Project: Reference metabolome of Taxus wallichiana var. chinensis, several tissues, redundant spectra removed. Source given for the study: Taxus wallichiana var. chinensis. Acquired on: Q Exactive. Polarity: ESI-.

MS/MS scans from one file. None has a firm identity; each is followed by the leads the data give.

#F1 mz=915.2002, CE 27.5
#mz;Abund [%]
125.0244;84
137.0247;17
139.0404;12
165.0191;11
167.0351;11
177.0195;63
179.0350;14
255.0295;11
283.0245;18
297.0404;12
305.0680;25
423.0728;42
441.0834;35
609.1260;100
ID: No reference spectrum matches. No confident formula. By mass alone: 165.0191 C8H5O4-, 139.0404 C7H7O3-, 125.0244 C6H5O3-.

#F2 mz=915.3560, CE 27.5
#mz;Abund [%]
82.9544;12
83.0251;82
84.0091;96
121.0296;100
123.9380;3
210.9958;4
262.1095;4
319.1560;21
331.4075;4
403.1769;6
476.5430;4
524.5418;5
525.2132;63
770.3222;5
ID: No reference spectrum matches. No confident formula. By mass alone: 84.0091 C3H2NO2-, 83.0251 C3H3N2O-.

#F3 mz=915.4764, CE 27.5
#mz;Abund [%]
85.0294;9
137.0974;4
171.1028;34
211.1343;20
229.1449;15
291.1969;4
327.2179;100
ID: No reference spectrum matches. No confident formula. By mass alone: 171.1028 C9H15O3-, 85.0294 C4H5O2-.

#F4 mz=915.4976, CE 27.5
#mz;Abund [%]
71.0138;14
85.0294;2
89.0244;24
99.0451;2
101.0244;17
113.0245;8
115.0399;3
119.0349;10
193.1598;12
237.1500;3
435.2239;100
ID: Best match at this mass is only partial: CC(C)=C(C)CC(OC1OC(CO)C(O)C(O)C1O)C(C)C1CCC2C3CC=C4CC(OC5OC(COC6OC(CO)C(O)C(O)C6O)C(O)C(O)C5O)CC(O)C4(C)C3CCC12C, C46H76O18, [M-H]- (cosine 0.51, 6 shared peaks). No confident formula. By mass alone: 119.0349 C4H7O4-, 113.0245 C5H5O3-, 101.0244 C4H5O3-, 89.0244 C3H5O3-, 71.0138 C3H3O2-. Often a marker: 89.0244 (lactate); isomers are possible.

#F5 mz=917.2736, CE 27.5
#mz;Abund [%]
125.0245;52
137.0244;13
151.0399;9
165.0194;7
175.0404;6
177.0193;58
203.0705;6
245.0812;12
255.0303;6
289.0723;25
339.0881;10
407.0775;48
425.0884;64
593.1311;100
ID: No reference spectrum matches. No confident formula. By mass alone: 151.0399 C8H7O3-, 125.0245 C6H5O3-.

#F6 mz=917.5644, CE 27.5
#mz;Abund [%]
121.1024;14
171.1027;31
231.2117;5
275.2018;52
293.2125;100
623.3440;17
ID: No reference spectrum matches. No confident formula. By mass alone: 171.1027 C9H15O3-, 121.1024 C9H13-.

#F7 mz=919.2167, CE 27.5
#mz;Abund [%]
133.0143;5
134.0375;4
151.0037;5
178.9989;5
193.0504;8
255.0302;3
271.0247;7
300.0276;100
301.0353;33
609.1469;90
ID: Tentative composition C41H43O24-.
Peaks: 133.0143 C4H5O5-; 193.0504 C10H9O4-; 300.0276 C15H8O7-•; 301.0353 C15H9O7-; 609.1469 C27H29O16-

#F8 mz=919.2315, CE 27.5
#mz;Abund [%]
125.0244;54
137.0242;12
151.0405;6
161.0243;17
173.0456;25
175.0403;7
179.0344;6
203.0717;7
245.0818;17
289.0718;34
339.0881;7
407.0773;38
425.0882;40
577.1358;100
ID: Tentative composition C45H43O21-.
Peaks: 125.0244 C6H5O3-; 137.0242 C7H5O3-; 151.0405 C8H7O3-; 161.0243 C9H5O3-; 173.0456 C7H9O5-; 175.0403 C10H7O3-; 179.0344 C9H7O4-; 203.0717 C12H11O3-; 245.0818 C14H13O4-; 289.0718 C15H13O6-; 339.0881 C19H15O6-; 407.0773 C22H15O8-; 425.0882 C22H17O9-; 577.1358 C30H25O12-

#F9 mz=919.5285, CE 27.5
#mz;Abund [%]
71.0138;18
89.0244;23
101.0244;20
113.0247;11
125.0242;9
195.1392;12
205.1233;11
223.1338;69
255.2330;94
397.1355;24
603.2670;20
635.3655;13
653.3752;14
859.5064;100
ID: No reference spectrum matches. No confident formula. Losses from the precursor: C2H4O2 to 859.5064. By mass alone: 125.0242 C6H5O3-, 113.0247 C5H5O3-, 101.0244 C4H5O3-, 89.0244 C3H5O3-, 71.0138 C3H3O2-. Often a marker: 89.0244 (lactate); isomers are possible.

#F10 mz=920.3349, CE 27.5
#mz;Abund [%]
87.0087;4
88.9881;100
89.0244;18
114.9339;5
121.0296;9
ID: Tentative composition C47H54NO18-.
Peaks: 88.9881 C2HO4-; 89.0244 C3H5O3-; 121.0296 C7H5O2-
Structure candidates for C47H55NO18 [M-H]-, most likely first: COC(=O)OC1C(=O)C2(C)C(OC)CC3OCC3(OC(C)=O)C2C(OC(=O)c2ccccc2)C23OC(=O)OC2C(OC(=O)C(O)C(NC(=O)OC(C)(C)C)c2ccccc2)C(C)=C1C3(C)C, p=0.11; not listed, p=0.89

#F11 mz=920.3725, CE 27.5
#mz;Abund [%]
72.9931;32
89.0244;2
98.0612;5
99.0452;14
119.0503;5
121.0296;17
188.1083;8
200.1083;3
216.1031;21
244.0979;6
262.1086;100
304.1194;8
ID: [M-H]- of C48H59NO17; a weak lead is 7-Xylosyl-10-deacetyltaxol B, CC=C(C)C(=O)NC(c1ccccc1)C(O)C(=O)OC1CC2(O)C(OC(=O)c3ccccc3)C3C4(OC(C)=O)COC4CC(OC4OCC(O)C(O)C4O)C3(C)C(=O)C(O)C(=C1C)C2(C)C or something close to it. Class: Prenol lipids.
Peaks: 72.9931 C2HO3-; 98.0612 C5H8NO-; 99.0452 C5H7O2-; 119.0503 C8H7O-; 121.0296 C7H5O2-; 188.1083 C12H14NO-; 216.1031 C13H14NO2-; 244.0979 C14H14NO3-; 262.1086 C14H16NO4-; 304.1194 C16H18NO5-
Structure candidates for C48H59NO17 [M-H]-, most likely first: 7-Xylosyl-10-deacetyltaxol B, CC=C(C)C(=O)NC(c1ccccc1)C(O)C(=O)OC1CC2(O)C(OC(=O)c3ccccc3)C3C4(OC(C)=O)COC4CC(OC4OCC(O)C(O)C4O)C3(C)C(=O)C(O)C(=C1C)C2(C)C, p=0.35; not listed, p=0.65

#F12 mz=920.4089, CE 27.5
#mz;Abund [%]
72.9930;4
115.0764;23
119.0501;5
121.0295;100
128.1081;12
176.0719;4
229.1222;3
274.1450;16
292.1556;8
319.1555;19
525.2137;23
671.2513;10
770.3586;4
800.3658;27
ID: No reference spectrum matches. No confident formula. By mass alone: 128.1081 C7H14NO-, 115.0764 C6H11O2-.

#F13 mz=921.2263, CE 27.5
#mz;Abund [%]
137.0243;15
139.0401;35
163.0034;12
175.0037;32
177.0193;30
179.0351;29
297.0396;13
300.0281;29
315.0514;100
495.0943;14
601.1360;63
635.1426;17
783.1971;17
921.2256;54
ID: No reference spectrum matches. No confident formula. By mass alone: 139.0401 C7H7O3-.

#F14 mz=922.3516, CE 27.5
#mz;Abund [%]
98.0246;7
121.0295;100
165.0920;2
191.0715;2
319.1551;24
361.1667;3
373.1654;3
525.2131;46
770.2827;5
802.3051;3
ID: [M-H]- of C48H53N5O14; a weak lead is CC(=O)OC1C(=O)C2(C)C(O)CC3OCC3(OC(C)=O)C2C(OC(=O)c2ccccc2)C2(O)CC(OC(=O)C(O)C(NC(=O)N(C)c3ccc(N=[N+]=[N-])cc3)c3ccccc3)C(C)=C1C2(C)C or something close to it. Class: Prenol lipids.
Peaks: 98.0246 C4H4NO2-; 121.0295 C7H5O2-; 319.1551 C18H23O5-; 525.2131 C29H33O9-
Structure candidates for C48H53N5O14 [M-H]-, most likely first: CC(=O)OC1C(=O)C2(C)C(O)CC3OCC3(OC(C)=O)C2C(OC(=O)c2ccccc2)C2(O)CC(OC(=O)C(O)C(NC(=O)N(C)c3ccc(N=[N+]=[N-])cc3)c3ccccc3)C(C)=C1C2(C)C, p=0.36; not listed, p=0.64

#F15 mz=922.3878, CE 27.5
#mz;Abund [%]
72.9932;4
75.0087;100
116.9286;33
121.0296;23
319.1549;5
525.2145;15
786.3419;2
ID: Tentative composition C48H60NO17-.
Peaks: 72.9932 C2HO3-; 75.0087 C2H3O3-; 121.0296 C7H5O2-; 319.1549 C18H23O5-; 525.2145 C29H33O9-
Structure candidates for C47H59NO15 [M+HCOO]-, most likely first: COC(=O)CCC1C(=O)C2(C)C(O)CC3OCC3(OC(C)=O)C2C(OC(=O)c2ccccc2)C2(O)CC(OC(=O)C(O)C(NC(=O)OC(C)(C)C)c3ccccc3)C(C)=C1C2(C)C, p=0.12; not listed, p=0.88
